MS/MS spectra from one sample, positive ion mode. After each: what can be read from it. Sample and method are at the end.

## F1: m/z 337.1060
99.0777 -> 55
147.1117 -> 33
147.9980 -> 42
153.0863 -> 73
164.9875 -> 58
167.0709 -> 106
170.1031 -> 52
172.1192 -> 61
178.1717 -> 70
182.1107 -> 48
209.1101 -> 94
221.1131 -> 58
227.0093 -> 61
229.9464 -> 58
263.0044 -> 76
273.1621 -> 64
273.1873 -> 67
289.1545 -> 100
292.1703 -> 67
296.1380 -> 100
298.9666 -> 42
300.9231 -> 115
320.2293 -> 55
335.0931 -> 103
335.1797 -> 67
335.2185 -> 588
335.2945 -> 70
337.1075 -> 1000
Small ions: 172.1192 C6H14N5O+, 170.1031 C6H12N5O+. No formula scored well. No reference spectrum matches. Retention 7.4 min.

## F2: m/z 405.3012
115.0812 -> 54
133.0984 -> 67
135.1192 -> 40
145.1030 -> 130
147.1161 -> 56
157.1036 -> 47
158.1048 -> 36
159.1098 -> 48
161.0920 -> 36
161.1368 -> 40
163.1473 -> 56
171.1162 -> 50
173.1323 -> 89 <C13H17+>
175.1164 -> 50
175.1511 -> 46
184.9510 -> 36
199.1503 -> 47
207.1374 -> 56 <C13H19O2+>
208.1403 -> 37
221.1566 -> 59
249.1898 -> 50
261.1782 -> 61
301.2257 -> 38
337.2528 -> 99 <C24H33O+ (CH8O3 lost)>
352.3691 -> 37
355.2656 -> 135 <C24H35O2+ (CH6O2 lost)>
356.2697 -> 72
367.2793 -> 52
368.3032 -> 82
369.1028 -> 38
369.2828 -> 532
370.2884 -> 160
387.2919 -> 1000 <C25H39O3+ (H2O lost)>
388.2942 -> 185
389.2985 -> 59
405.2997 -> 671 <C25H41O4+ precursor>
Ion C25H41O4+, likely [M+H]+ of C25H40O4; structure open. This scan alone may not settle the call. Retention 7.3 min.
Ranked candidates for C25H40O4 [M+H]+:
COC(=O)CCC(C)C1CCC2C3C(=O)CC4CC(O)CCC4(C)C3CCC12C, p=8%
COC(=O)CCC(C)C1CCC2C3CC(=O)C4CC(O)CCC4(C)C3CCC12C, p=7%
COC(=O)CCC(C)C1CCC2C3CCC4CC(O)CCC4(C)C3C3OC3C12C, p=5%
7b-Hydroxy-3-oxo-5b-cholan-24-oate, COC(=O)CCC(C)C1CCC2C3C(O)CC4CC(=O)CCC4(C)C3CCC12C, p=5%
none of these, p=75%

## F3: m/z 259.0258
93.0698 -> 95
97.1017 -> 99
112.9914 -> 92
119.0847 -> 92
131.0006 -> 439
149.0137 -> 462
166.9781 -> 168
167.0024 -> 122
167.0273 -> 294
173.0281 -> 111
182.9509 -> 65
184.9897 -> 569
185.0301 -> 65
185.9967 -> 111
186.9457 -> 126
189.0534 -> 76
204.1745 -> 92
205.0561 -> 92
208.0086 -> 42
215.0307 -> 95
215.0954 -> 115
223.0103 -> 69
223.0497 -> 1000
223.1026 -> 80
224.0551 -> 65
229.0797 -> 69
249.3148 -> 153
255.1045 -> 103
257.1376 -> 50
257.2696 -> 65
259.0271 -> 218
Reads as iron adduct ion (FeC9H15O5+). This scan alone may not settle the call. Retention 7.3 min.

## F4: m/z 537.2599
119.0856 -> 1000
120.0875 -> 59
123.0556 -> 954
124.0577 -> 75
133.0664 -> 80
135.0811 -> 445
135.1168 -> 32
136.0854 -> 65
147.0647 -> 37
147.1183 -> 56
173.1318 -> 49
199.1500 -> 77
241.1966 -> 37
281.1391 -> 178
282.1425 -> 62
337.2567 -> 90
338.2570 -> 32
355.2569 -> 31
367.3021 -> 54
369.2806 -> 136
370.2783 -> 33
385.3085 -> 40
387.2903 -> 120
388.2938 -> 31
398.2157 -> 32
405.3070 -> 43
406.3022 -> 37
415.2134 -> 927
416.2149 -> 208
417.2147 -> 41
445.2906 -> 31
Small ions: 135.0811 C9H11O+, 123.0556 C6H7N2O+, 119.0856 C9H11+. No formula scored well. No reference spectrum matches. Retention 7.3 min.

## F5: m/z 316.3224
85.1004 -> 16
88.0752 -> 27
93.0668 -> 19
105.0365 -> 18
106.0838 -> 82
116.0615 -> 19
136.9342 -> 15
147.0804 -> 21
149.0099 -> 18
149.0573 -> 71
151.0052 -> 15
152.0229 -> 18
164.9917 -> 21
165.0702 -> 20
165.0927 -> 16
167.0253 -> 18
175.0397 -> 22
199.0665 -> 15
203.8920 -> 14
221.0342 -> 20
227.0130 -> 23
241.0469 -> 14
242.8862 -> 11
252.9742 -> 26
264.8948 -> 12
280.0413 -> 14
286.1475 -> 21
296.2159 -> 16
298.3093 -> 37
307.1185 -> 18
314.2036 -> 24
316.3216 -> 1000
Tentative composition C19H42NO2+. Retention 7.5 min.

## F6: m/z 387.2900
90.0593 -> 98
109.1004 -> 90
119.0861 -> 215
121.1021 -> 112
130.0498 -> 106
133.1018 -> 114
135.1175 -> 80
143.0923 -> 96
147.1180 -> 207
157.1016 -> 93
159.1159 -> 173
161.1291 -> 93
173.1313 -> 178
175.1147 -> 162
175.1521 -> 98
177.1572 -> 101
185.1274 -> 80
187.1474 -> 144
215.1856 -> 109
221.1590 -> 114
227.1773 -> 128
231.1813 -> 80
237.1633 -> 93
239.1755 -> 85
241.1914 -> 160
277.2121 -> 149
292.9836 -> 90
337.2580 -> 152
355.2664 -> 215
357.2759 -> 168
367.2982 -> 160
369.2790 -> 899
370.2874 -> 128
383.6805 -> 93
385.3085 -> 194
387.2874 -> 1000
Neutral losses: H2O to 369.2790. Tentative formulas, best first: C25H39O3+, score 0.78. Under C25H39O3+: assigned ions: 369.2790 C25H37O2+, 157.1016 C12H13+, 147.1180 C11H15+, 135.1175 C10H15+, 133.1018 C10H13+, 121.1021 C9H13+, 119.0861 C9H11+. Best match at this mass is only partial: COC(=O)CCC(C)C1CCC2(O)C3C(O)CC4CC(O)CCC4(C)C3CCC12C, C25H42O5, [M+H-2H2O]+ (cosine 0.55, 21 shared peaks). Retention 7.3 min.

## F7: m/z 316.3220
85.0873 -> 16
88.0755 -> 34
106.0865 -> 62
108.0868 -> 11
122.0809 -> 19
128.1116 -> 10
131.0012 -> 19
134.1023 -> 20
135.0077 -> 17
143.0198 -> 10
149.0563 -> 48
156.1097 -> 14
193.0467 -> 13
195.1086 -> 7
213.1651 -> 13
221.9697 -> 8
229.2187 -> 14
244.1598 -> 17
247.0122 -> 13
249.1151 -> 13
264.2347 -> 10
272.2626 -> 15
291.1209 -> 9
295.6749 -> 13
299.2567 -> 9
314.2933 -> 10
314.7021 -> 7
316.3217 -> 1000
Tentative composition C19H42NO2+. Retention 7.5 min.

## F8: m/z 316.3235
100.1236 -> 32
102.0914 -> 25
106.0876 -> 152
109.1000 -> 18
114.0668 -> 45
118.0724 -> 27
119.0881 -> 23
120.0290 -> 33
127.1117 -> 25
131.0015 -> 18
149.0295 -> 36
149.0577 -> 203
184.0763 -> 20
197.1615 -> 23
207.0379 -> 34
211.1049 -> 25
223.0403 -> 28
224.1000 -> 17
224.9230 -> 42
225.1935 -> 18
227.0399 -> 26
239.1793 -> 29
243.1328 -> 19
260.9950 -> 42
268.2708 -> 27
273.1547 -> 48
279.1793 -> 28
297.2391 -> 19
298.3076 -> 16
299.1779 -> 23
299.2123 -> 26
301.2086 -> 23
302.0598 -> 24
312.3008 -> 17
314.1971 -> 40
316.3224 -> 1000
Tentative composition C19H42NO2+. This scan alone may not settle the call. Retention 7.4 min.

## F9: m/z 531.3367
101.0647 -> 100
109.1005 -> 73 <C8H13+>
121.1017 -> 151 <C9H13+>
123.1190 -> 236
135.1162 -> 122 <C10H15+>
141.1305 -> 119
146.1045 -> 73
147.1148 -> 170
149.1295 -> 173
161.1330 -> 238 <C12H17+>
195.9324 -> 73
201.1648 -> 122 <C15H21+>
213.9177 -> 78
215.1816 -> 260
237.0759 -> 165 <C12H13O5+>
255.2144 -> 341 <C16H31S+>
298.2791 -> 85
317.2147 -> 124 <C17H33O3S+>
329.2881 -> 107 <C20H41OS+>
377.3229 -> 95 <C25H45S+>
379.2142 -> 73 <C18H35O6S+>
379.3386 -> 482 <C25H47S+>
380.3062 -> 112 <C27H40O+•>
394.9399 -> 134
395.3337 -> 265 <C25H47OS+>
396.3352 -> 109
397.3461 -> 601
398.3454 -> 173
413.3478 -> 95 <C25H49O2S+>
414.3478 -> 80
415.3600 -> 443 <C25H51O2S+>
477.3085 -> 747
478.3055 -> 161
495.3157 -> 1000 <C28H47O5S+ (2 H2O lost)>
496.3117 -> 255
498.3111 -> 102
Tentative composition C28H51O7S+. Retention 7.4 min.

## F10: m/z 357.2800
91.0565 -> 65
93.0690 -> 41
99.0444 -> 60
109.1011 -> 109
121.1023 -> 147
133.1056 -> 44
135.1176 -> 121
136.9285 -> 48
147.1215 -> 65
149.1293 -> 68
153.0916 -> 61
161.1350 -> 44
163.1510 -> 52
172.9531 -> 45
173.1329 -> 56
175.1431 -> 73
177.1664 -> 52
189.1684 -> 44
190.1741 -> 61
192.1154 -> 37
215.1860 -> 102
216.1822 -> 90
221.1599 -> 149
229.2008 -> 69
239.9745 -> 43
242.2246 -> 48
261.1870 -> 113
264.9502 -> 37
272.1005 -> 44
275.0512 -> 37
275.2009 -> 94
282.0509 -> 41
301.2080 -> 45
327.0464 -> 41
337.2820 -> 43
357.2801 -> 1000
Tentative composition C24H37O2+. Retention 7.5 min.

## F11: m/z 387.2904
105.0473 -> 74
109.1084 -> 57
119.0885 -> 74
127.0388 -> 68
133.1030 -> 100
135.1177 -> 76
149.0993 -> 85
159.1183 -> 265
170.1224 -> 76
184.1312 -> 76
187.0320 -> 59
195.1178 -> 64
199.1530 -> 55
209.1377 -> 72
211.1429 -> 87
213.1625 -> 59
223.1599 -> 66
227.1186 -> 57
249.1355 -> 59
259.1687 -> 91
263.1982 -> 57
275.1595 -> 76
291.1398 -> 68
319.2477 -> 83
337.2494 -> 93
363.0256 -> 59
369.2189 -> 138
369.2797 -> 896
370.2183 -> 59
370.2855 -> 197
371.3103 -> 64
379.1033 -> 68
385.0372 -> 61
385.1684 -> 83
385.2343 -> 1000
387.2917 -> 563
Ion formula C25H39O3+; adduct and structure open. Retention 7.5 min.

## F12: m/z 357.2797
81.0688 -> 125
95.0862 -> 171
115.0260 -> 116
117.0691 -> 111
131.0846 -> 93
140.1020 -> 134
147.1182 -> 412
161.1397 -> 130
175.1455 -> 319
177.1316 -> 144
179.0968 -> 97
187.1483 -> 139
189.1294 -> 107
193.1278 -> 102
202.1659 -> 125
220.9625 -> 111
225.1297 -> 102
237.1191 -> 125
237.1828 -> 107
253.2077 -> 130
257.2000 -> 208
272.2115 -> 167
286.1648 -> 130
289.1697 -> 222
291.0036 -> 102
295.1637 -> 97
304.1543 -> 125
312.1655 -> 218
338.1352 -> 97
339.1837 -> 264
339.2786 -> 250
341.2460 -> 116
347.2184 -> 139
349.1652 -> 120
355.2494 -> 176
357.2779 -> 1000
Tentative composition C24H37O2+. This scan alone may not settle the call. Much of the strong signal is not assigned to this ion. Retention 7.5 min.

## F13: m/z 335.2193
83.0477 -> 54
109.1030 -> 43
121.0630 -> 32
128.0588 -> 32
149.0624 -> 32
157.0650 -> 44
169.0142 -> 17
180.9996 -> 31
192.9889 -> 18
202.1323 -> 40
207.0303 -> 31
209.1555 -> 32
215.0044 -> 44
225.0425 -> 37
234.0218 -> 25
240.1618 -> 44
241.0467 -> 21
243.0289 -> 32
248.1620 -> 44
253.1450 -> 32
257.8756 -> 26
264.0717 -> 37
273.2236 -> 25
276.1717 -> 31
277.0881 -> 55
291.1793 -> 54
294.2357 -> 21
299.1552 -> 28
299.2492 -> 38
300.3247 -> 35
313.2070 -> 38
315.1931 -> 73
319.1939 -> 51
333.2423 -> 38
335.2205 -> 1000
Tentative composition C18H32NaO4+. This scan alone may not settle the call. Retention 7.4 min.

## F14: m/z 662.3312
105.0722 -> 39
117.0899 -> 47
140.0695 -> 62
152.0672 -> 56
153.0742 -> 61
171.0845 -> 39
173.0100 -> 35
188.0931 -> 224 <C8H14NO4+>
206.1044 -> 100
294.0726 -> 67
357.8812 -> 41
359.2578 -> 186
360.2558 -> 86 <C22H34NO3+>
407.0684 -> 46
471.3059 -> 38
500.2722 -> 36
560.2718 -> 78
562.1058 -> 35
569.2837 -> 75
578.2893 -> 325
579.2938 -> 128
587.2977 -> 143 <C34H44NaO7+ (C2H5NO2 lost)>
588.2753 -> 35
608.2957 -> 96 <C33H45NaO9+•>
610.3168 -> 45
615.2979 -> 38
626.2445 -> 44
626.3082 -> 183
627.2820 -> 35
644.3216 -> 234 <C36H47NNaO8+ (H2O lost)>
645.2524 -> 42
645.3276 -> 82
646.3256 -> 44
659.3167 -> 36
660.3021 -> 36
662.3340 -> 1000 <C36H49NNaO9+ precursor>
Tentative composition C36H49NNaO9+. Retention 7.4 min.

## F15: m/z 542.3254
124.9986 -> 79
184.0745 -> 1000 <C5H15NO4P+>
185.0778 -> 41
542.3250 -> 540 <C28H49NO7P+ precursor>
Probably LPC 20:5, C28H48NO7P, as [M+H]+. This scan alone may not settle the call. Retention 7.5 min.

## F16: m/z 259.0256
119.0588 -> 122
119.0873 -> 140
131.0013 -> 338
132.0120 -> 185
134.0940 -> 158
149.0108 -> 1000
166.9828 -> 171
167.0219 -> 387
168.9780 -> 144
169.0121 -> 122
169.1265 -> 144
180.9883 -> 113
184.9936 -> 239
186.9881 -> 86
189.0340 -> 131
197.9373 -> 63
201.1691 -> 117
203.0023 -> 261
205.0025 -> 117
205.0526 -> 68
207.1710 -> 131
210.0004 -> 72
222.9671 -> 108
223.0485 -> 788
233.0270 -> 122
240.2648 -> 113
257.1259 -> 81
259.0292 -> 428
Likely metal adduct ion. Retention 7.3 min.

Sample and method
Source: Mus musculus
MS platform: maXis
Material: liver
Treatment: saline, Streptococcus
Data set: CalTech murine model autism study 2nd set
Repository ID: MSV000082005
